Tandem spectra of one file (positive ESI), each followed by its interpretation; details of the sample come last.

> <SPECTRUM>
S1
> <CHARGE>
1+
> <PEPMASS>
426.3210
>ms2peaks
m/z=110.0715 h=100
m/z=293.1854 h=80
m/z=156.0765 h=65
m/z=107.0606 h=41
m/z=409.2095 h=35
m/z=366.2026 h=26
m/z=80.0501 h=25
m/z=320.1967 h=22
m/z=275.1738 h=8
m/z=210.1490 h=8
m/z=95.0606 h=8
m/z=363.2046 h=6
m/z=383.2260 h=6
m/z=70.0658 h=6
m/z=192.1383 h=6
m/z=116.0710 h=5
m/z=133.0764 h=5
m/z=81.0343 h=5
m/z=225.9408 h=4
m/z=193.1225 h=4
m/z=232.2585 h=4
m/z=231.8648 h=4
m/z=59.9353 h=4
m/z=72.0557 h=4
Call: Best ion formula, uncertain: C24H44NO5+. tR 2.3 min.

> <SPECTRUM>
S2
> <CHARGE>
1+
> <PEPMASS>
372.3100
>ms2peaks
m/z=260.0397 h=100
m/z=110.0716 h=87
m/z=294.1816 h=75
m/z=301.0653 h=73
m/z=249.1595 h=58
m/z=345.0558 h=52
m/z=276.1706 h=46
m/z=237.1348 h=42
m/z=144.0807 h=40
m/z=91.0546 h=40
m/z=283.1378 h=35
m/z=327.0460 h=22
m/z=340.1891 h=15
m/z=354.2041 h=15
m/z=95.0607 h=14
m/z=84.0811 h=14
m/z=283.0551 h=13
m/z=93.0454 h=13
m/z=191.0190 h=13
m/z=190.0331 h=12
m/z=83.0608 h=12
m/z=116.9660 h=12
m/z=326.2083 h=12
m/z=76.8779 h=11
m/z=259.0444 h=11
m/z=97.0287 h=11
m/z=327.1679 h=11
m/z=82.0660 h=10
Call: Fragments with one fitting formula: 95.0607 C5H7N2+, 91.0546 C7H7+, 84.0811 C5H10N+, 83.0608 C4H7N2+, 82.0660 C5H8N+. Often a marker: 91.0546 (benzyl or tropylium); isomers are possible. tR 2.3 min.

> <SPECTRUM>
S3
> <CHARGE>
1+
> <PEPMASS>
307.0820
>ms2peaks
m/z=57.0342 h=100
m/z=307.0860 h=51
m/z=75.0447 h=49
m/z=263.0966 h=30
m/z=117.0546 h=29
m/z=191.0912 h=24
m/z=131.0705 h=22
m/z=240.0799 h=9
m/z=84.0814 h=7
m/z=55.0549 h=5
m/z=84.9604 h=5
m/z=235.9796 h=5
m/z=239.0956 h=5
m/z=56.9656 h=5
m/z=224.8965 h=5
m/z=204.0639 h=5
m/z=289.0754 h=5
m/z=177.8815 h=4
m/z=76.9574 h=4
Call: Fragments with one fitting formula: 117.0546 C5H9O3+, 84.0814 C5H10N+, 75.0447 C3H7O2+, 57.0342 C3H5O+, 55.0549 C4H7+. tR 2.3 min.

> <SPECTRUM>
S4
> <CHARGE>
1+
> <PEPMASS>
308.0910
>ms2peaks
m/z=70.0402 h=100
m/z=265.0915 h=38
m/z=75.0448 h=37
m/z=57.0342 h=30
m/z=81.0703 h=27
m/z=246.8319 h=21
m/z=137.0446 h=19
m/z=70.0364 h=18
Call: Fragments with one fitting formula: 81.0703 C6H9+, 75.0448 C3H7O2+, 57.0342 C3H5O+. tR 2.3 min.

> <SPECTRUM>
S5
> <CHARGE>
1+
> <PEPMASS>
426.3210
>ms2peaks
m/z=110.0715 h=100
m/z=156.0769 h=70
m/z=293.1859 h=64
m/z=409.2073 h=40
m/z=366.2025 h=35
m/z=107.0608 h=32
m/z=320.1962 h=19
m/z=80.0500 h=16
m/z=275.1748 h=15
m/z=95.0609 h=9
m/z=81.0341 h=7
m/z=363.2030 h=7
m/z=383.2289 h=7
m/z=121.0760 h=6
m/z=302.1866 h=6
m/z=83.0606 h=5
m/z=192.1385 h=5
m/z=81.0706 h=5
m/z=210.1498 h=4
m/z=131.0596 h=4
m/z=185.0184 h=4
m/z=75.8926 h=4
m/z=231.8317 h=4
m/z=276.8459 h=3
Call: Tentatively cholic acid, CC(CCC(=O)O)C1CCC2C3C(O)CC4CC(O)CCC4(C)C3CC(O)C12C (C24H40O5, [M+NH4]+). tR 2.3 min.

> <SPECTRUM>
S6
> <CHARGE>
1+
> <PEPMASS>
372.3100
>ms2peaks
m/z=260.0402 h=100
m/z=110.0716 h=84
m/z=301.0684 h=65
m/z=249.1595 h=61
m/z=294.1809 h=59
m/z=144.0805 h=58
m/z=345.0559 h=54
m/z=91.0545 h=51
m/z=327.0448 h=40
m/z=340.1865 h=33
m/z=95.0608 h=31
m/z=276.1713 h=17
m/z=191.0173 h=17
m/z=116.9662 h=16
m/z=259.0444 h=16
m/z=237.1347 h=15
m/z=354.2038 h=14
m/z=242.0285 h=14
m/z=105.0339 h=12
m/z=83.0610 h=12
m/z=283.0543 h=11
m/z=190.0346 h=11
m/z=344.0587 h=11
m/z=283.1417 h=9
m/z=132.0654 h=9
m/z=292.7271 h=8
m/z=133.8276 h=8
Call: Fragments with one fitting formula: 132.0654 C5H10NO3+, 95.0608 C5H7N2+, 91.0545 C7H7+, 83.0610 C4H7N2+. Often a marker: 91.0545 (benzyl or tropylium); isomers are possible. tR 2.3 min.

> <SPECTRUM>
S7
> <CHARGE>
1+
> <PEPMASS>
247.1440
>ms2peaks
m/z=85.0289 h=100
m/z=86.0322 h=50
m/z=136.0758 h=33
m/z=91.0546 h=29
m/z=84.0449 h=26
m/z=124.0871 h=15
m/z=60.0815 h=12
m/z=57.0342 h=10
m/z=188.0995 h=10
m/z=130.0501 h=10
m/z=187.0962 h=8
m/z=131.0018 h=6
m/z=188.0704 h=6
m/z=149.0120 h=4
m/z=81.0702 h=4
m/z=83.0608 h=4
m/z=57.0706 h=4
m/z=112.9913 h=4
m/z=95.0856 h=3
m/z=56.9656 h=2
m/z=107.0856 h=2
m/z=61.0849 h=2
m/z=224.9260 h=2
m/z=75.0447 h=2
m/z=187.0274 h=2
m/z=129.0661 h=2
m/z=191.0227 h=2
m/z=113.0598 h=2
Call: The ion is C14H19N2O2+. A better scan would help confirm this. (p = 0.96). tR 2.3 min.
Peak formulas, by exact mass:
- 57.0342 = C3H5O+
- 60.0815 = C3H10N+
- 84.0449 = C4H6NO+
- 85.0289 = C4H5O2+
- 91.0546 = C7H7+
- 136.0758 = C8H10NO+
- 188.0704 = C11H10NO2+

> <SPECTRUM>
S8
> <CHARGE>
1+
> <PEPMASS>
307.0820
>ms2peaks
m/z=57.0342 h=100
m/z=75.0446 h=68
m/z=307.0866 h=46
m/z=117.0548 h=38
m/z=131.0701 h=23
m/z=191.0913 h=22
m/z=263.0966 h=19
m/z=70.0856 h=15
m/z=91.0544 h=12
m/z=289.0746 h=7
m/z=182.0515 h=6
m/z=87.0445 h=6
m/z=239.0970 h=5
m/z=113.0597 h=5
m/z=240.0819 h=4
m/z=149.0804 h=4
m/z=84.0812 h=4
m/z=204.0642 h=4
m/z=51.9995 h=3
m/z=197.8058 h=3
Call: Fragments with one fitting formula: 117.0548 C5H9O3+, 91.0544 C7H7+, 87.0445 C4H7O2+, 75.0446 C3H7O2+, 57.0342 C3H5O+. Tentative formulas, best first: C12H19O7S+ 0.09. tR 2.3 min.

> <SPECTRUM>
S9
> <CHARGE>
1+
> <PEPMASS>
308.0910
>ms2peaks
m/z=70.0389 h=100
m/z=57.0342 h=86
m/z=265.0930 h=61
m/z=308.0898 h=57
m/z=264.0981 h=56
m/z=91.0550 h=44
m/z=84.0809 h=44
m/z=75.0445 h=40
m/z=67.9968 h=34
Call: Best ion formula, uncertain: C16H15NNaO4+. (p = 0.56). tR 2.3 min.
Peak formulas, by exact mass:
- 57.0342 = C3H5O+
- 75.0445 = C3H7O2+
- 84.0809 = C5H10N+
- 91.0550 = C7H7+
- 264.0981 = C15H15NNaO2+
- 308.0898 = C16H15NNaO4+ precursor

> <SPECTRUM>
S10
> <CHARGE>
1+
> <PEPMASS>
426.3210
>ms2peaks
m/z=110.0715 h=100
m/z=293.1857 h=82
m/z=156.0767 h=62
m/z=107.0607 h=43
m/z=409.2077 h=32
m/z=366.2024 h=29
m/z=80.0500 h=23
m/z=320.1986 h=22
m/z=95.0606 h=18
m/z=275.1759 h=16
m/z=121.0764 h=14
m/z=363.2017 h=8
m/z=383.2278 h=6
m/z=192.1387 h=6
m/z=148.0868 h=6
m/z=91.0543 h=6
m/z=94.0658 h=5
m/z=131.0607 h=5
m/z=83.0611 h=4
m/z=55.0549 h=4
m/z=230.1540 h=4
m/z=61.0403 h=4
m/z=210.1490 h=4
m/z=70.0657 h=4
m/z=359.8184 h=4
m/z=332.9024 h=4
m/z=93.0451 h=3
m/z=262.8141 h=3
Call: Best ion formula, uncertain: C24H44NO5+. tR 2.3 min.

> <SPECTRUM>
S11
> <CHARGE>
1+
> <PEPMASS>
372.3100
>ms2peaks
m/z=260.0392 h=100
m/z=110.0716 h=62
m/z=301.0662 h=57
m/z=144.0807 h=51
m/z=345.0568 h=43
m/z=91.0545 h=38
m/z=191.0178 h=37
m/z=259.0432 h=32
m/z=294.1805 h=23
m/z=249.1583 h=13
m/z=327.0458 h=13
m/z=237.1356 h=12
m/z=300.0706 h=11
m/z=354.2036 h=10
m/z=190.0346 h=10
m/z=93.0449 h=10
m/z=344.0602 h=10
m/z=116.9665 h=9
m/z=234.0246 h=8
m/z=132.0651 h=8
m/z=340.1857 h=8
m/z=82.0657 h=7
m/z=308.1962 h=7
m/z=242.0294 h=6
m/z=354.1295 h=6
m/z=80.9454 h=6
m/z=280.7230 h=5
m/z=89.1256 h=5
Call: Fragments with one fitting formula: 132.0651 C5H10NO3+, 91.0545 C7H7+, 82.0657 C5H8N+. Often a marker: 91.0545 (benzyl or tropylium); isomers are possible. tR 2.3 min.

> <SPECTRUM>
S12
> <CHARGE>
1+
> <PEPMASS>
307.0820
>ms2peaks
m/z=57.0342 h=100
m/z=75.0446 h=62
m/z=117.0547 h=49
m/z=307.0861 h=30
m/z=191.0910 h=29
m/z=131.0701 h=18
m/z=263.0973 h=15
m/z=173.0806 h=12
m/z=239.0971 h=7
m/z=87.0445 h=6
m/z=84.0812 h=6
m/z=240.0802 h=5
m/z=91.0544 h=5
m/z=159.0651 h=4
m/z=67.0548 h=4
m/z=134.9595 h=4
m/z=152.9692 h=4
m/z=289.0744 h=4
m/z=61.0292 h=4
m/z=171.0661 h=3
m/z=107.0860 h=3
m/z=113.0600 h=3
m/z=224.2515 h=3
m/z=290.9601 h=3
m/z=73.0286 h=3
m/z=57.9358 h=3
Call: Fragments with one fitting formula: 117.0547 C5H9O3+, 91.0544 C7H7+, 87.0445 C4H7O2+, 84.0812 C5H10N+, 75.0446 C3H7O2+, 57.0342 C3H5O+. Tentative formulas, best first: C12H19O7S+ 0.41. tR 2.3 min.

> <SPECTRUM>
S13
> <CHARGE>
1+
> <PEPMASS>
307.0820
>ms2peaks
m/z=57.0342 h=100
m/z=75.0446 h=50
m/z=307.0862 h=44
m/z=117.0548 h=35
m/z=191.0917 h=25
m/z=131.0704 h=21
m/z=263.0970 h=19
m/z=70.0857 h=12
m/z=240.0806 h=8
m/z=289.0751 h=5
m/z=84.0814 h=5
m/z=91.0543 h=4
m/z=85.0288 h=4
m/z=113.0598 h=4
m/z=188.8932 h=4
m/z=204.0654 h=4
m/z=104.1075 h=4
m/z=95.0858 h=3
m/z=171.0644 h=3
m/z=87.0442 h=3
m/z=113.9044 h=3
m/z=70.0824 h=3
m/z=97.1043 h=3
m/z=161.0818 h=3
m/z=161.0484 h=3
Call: Fragments with one fitting formula: 117.0548 C5H9O3+, 75.0446 C3H7O2+, 57.0342 C3H5O+. Tentative formulas, best first: C12H19O7S+ 0.23. tR 2.3 min.

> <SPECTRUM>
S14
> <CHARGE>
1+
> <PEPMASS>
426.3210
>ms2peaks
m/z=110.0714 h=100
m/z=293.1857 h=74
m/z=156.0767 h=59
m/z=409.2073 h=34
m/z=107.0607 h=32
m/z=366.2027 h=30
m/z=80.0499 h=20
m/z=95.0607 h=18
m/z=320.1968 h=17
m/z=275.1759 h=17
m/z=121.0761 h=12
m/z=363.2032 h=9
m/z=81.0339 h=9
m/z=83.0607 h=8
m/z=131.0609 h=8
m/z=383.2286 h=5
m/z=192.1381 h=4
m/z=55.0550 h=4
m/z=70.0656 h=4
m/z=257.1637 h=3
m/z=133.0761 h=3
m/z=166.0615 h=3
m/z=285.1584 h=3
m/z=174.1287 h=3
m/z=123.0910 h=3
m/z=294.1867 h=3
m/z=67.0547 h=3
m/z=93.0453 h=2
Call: Best ion formula, uncertain: C24H44NO5+. tR 2.3 min.

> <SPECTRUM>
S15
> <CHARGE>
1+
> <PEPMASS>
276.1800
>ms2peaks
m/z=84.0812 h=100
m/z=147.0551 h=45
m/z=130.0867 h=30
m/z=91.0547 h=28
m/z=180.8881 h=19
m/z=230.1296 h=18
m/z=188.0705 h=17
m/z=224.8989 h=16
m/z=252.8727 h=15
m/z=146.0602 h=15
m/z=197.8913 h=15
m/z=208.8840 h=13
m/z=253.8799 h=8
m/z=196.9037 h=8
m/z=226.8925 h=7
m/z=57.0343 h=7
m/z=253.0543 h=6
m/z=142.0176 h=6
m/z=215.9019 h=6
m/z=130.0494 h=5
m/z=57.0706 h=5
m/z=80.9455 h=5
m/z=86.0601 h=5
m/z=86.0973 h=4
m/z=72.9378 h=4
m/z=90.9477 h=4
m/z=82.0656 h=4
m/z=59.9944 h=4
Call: Likely inorganic or metal-containing ion. A better scan would help confirm this. (p = 0.78). tR 2.4 min.

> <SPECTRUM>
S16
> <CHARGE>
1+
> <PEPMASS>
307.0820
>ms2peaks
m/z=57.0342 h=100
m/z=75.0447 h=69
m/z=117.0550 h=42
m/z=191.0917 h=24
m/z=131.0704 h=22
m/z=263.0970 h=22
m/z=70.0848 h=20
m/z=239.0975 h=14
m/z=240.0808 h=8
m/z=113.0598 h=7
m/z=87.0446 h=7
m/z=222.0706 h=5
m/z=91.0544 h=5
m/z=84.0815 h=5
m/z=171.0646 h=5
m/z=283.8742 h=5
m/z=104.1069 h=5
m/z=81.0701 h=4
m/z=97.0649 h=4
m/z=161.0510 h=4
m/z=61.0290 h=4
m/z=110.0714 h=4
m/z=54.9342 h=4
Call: Fragments with one fitting formula: 117.0550 C5H9O3+, 91.0544 C7H7+, 87.0446 C4H7O2+, 84.0815 C5H10N+, 75.0447 C3H7O2+, 57.0342 C3H5O+. tR 2.4 min.

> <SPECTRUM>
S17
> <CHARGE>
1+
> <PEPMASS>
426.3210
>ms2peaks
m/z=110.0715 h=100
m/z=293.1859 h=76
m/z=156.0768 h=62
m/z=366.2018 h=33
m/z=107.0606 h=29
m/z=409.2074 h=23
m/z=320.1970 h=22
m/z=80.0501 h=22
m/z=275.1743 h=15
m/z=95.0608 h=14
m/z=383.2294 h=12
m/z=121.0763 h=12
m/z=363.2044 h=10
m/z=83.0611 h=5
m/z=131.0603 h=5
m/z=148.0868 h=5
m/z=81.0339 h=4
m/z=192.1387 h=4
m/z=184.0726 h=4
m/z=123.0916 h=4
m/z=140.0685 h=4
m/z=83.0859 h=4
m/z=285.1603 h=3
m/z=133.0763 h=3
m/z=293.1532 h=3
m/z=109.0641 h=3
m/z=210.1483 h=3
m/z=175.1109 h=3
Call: Best ion formula, uncertain: C24H44NO5+. tR 2.4 min.

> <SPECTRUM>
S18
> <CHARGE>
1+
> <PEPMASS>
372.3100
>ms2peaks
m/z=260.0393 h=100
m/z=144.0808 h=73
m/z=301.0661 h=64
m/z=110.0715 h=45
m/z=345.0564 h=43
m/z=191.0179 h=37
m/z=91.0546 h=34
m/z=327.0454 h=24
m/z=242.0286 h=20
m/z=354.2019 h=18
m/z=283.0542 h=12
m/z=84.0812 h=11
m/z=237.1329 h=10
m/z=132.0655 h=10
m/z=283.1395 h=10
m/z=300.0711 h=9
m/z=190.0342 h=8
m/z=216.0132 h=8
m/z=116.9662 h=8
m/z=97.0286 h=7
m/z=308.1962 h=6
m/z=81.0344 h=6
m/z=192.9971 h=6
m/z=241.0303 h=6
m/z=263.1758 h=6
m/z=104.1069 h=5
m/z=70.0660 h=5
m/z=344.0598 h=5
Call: Fragments with one fitting formula: 132.0655 C5H10NO3+, 104.1069 C5H14NO+, 91.0546 C7H7+, 84.0812 C5H10N+, 70.0660 C4H8N+. Often a marker: 91.0546 (benzyl or tropylium); isomers are possible. tR 2.4 min.

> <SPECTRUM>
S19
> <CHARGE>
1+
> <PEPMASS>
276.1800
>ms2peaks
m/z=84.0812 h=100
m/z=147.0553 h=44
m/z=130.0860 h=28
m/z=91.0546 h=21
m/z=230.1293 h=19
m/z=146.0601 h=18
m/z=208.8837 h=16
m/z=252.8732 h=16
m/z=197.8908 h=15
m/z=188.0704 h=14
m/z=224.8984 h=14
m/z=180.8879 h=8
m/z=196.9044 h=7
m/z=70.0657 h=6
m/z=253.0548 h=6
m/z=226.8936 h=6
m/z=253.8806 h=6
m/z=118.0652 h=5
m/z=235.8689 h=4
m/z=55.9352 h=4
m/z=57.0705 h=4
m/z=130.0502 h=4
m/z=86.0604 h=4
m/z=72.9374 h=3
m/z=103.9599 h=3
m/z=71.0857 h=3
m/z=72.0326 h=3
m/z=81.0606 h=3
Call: Likely inorganic or metal-containing ion. A better scan would help confirm this. (p = 0.78). tR 2.4 min.

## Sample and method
Organism or sample type: Papio
MS platform: Q Exactive
Preparation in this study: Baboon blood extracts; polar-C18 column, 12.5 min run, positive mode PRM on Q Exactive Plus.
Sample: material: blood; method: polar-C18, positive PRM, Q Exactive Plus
Study: Massive UTEP BB Pos PRM 04192019
